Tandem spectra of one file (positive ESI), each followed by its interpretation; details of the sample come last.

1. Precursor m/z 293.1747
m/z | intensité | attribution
85.1018 | 3 | 
149.0233 | 100 | C8H5O3+ loss of C9H20O
153.0547 | 3 | 
167.0336 | 4 | 
181.0497 | 8 | C9H9O4+ loss of C8H16
191.1064 | 2 | 
209.1169 | 10 | C12H17O3+ loss of C5H8O
237.1118 | 24 | C13H17O4+ loss of C4H8
293.1746 | 33 | C17H25O4+ precursor
Assignment: Likely formula C17H24O4 ([M+H]+, ion C17H25O4+). Estimated probability 0.87. Elutes at 6.7 min.

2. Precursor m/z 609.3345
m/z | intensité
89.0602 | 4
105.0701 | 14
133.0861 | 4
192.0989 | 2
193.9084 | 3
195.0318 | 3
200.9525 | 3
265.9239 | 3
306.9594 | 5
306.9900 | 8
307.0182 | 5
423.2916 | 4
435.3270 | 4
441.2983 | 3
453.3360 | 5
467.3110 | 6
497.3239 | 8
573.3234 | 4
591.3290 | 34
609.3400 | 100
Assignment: Low-mass fragments fit 133.0861 C6H13O3+, 105.0701 C8H9+, 89.0602 C4H9O2+. Formula: undetermined. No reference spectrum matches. Elutes at 6.9 min.

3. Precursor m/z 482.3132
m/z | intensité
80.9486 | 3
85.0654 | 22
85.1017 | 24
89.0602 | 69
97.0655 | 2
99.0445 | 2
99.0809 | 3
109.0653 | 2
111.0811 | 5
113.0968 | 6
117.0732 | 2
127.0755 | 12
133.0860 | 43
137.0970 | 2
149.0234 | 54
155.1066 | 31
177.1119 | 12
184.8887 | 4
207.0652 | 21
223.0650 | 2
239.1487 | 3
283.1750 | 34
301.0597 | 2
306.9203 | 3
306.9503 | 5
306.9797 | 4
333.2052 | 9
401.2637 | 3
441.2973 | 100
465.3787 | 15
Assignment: Low-mass fragments fit 133.0860 C6H13O3+, 127.0755 C7H11O2+, 113.0968 C7H13O+, 111.0811 C7H11O+, 89.0602 C4H9O2+, 85.1017 C6H13+, 85.0654 C5H9O+. Commonly read as 133.0860 (polyethylene glycol unit), 89.0602 (polyethylene glycol unit), though other structures fit. Formula: undetermined. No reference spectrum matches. Elutes at 7.0 min.

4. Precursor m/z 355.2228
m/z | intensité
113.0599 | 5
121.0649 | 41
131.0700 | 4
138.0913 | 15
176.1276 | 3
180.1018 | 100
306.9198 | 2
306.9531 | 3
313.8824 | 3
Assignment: Ranked ion formulas (unconfirmed): C18H31N2O5+ (72% of fragment height). The first would be C18H30N2O5 as [M+H]+. Under C18H31N2O5+: fragment formulas: 180.1018 C10H14NO2+, 138.0913 C8H12NO+, 121.0649 C8H9O+, 113.0599 C6H9O2+. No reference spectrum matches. Elutes at 3.5 min.

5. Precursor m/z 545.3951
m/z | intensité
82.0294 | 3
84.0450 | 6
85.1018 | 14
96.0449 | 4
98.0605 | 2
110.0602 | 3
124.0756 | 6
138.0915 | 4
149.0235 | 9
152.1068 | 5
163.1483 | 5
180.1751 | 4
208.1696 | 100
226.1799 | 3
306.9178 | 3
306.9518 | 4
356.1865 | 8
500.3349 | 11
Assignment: Low-mass fragments fit 85.1018 C6H13+, 84.0450 C4H6NO+. Ranked ion formulas (unconfirmed): C32H53N2O5+ (78% of fragment height). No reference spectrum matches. Elutes at 7.1 min.

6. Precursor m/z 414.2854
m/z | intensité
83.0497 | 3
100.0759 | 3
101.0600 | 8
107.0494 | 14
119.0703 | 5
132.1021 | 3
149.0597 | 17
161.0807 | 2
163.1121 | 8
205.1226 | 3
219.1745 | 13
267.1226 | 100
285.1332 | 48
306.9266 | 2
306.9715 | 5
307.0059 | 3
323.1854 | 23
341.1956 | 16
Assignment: The ion is C22H40NO6+. Some main peaks are unassigned, so the spectrum may be mixed. Elutes at 6.2 min.

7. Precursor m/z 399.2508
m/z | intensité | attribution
83.0862 | 22 | C6H11+
98.9846 | 13 | H4O4P+
101.0965 | 27 | C6H13O+
124.9998 | 4 | 
143.0104 | 15 | C2H8O5P+
182.1171 | 21 | 
183.1017 | 5 | C10H15O3+
187.8100 | 4 | 
199.0730 | 100 | C6H16O5P+
200.1283 | 27 | 
224.1278 | 13 | 
242.1389 | 13 | 
299.1617 | 39 | C12H28O6P+ loss of C6H12O
312.2522 | 25 | 
317.8368 | 4 | 
354.2641 | 42 | 
399.2486 | 5 | C18H40O7P+ precursor
Assignment: [M+H]+ of C18H39O7P; a weak lead is Tri(butoxyethyl)phosphate, CCCCOCCOP(=O)(OCCOCCCC)OCCOCCCC or something close to it. Class: Organic phosphoric acids and derivatives. Estimated probability 0.60. Elutes at 6.7 min.
Candidates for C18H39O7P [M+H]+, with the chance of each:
- Tri(butoxyethyl)phosphate, CCCCOCCOP(=O)(OCCOCCCC)OCCOCCCC 46%
- tris[1-(2-methylpropoxy)ethyl] phosphate, CC(C)COC(C)OP(=O)(OC(C)OCC(C)C)OC(C)OCC(C)C 13%
- other 41%

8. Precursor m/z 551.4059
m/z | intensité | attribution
84.0813 | 30 | C5H10N+
86.0970 | 8 | C5H12N+
100.0760 | 2 | 
102.0917 | 17 | C5H12NO+
119.0854 | 3 | 
119.1184 | 3 | 
144.1019 | 4 | 
159.1166 | 3 | 
161.1284 | 42 | C7H17N2O2+
199.1472 | 4 | 
201.1604 | 2 | 
209.1329 | 8 | C16H17+
213.1637 | 6 | C16H21+
215.1395 | 2 | 
227.1432 | 5 | C16H19O+
227.1789 | 5 | C17H23+
243.1713 | 9 | C12H23N2O3+
319.2412 | 11 | 
337.2520 | 25 | 
437.3514 | 2 | 
455.3625 | 25 | C29H47N2O2+ loss of C2H8O4
497.3736 | 100 | C31H49N2O3+ loss of 3 H2O
515.3850 | 34 | C31H51N2O4+ loss of 2 H2O
533.3938 | 15 | C31H53N2O5+ loss of H2O
551.4058 | 17 | C31H55N2O6+ precursor
Assignment: Likely formula C31H54N2O6 ([M+H]+, ion C31H55N2O6+). Estimated probability 0.87. Elutes at 5.7 min.
Candidates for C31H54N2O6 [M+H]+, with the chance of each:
- Murecholamide, CC(=O)N(O)CCCCCNC(=O)CCC(C)C1CCC2C3C(O)CC4CC(O)CCC4(C)C3CC(O)C12C 44%
- other 56%

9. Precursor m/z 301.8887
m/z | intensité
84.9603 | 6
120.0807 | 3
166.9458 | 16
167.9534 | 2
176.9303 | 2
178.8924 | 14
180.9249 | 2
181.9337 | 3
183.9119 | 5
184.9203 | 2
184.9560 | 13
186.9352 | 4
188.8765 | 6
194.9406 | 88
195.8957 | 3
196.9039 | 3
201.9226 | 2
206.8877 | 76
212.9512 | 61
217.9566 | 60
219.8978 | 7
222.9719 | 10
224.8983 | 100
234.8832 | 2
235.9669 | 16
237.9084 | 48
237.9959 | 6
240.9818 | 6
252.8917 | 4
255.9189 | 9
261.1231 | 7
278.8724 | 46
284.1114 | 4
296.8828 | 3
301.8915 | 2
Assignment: Likely inorganic or metal-containing ion. Estimated probability 0.80. Elutes at 3.0 min.

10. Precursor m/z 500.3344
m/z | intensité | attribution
82.0296 | 3 | 
83.0860 | 2 | 
84.0450 | 5 | C4H6NO+
85.1017 | 15 | C6H13+
95.0862 | 2 | 
96.0448 | 3 | 
107.0861 | 2 | 
110.0604 | 4 | 
124.0759 | 6 | C7H10NO+
138.0915 | 5 | C8H12NO+
149.0232 | 18 | C8H5O3+
152.1071 | 5 | C9H14NO+
163.1481 | 4 | C12H19+
165.0908 | 2 | 
180.1746 | 6 | C12H22N+
208.1696 | 100 | C13H22NO+
356.1866 | 4 | 
500.3367 | 4 | C28H47NNaO5+ precursor
Assignment: Ion formula probably C28H47NNaO5+. This ion alone may not settle the call. Estimated probability 0.73. Elutes at 7.1 min.

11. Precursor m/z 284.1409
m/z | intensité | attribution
90.0107 | 7 | C3H5ClN+ loss of C12H18O2
148.1120 | 100 | C10H14N+ loss of C5H9ClO2
171.1014 | 6 | 
184.0518 | 10 | C9H11ClNO+ loss of C6H12O
212.0837 | 50 | C11H15ClNO+ loss of C4H8O
224.0835 | 97 | C12H15ClNO+ loss of C3H8O
239.1646 | 7 | 
243.1342 | 22 | 
253.8898 | 5 | 
284.1418 | 7 | C15H23ClNO2+ precursor
Assignment: [M+H]+ of C15H22ClNO2; a weak lead is Metolachlor, CCc1cccc(C)c1N(C(=O)CCl)C(C)COC or something close to it. Estimated probability 0.64. Elutes at 6.6 min.
Candidates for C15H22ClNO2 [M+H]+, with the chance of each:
- CCc1cccc(C)c1N(COC(C)C)C(=O)CCl 26%
- Metolachlor, CCc1cccc(C)c1N(C(=O)CCl)C(C)COC 9%
- other 65%

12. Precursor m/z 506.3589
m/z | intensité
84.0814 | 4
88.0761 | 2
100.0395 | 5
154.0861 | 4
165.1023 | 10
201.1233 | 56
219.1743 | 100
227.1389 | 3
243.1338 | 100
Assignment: Ranked ion formulas (unconfirmed): C28H48N3O5+ (96% of fragment height). The first would be C28H47N3O5 as [M+H]+. Under C28H48N3O5+: fragment formulas: 243.1338 C11H19N2O4+, 219.1743 C15H23O+, 201.1233 C9H17N2O3+, 165.1023 C9H13N2O+, 154.0861 C8H12NO2+, 100.0395 C4H6NO2+, 84.0814 C5H10N+. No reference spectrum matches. Elutes at 6.5 min.

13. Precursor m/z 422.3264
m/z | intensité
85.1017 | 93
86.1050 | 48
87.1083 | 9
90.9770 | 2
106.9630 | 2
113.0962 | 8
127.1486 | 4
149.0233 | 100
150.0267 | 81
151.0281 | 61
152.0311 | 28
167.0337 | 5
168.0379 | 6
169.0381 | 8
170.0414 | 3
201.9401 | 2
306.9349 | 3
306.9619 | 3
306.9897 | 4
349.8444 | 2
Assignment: Low-mass fragments fit 113.0962 C7H13O+, 85.1017 C6H13+. Formula: undetermined. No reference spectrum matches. Elutes at 8.1 min.

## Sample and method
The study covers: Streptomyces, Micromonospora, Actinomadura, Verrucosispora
Mass spectrometer: Q Exactive
Study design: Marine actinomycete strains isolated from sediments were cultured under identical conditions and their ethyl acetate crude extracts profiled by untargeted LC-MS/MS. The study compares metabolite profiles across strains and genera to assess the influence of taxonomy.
Method: Q Exactive, C18, positive mode
Time: 7 days
Strain: PTE-086
Medium: medium A1
Extract: ethyl acetate
Material: bacterial culture crude extract
Data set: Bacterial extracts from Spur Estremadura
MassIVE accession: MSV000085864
